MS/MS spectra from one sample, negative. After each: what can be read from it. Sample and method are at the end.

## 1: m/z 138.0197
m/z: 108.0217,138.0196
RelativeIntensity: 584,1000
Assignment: Likely formula C6H5NO3 ([M-H]-, ion C6H4NO3-). RT 1.0 min. Collision energy 57.

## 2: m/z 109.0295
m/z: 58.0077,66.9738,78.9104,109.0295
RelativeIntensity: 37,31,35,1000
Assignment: Tentative composition C6H5O2-. RT 1.1 min. Collision energy 57.

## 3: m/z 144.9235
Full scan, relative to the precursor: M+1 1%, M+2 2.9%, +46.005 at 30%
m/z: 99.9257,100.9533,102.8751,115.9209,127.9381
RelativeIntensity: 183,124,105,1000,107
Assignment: Reads as inorganic or metal-containing ion. RT 1.0 min. Collision energy 57.

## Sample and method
Source given for the study: Eggerthella lenta
Acquired on: Thermo Q Exactive HF hybrid Orbitrap
Sample: sample: R_c_TP4i_1; material: Bacterial culture supernatant; time: 56; time point: TP4; chromatography: HILIC; ACQUITY UPLC BEH Amide (150 x 2.1mm,1.7um)
Project: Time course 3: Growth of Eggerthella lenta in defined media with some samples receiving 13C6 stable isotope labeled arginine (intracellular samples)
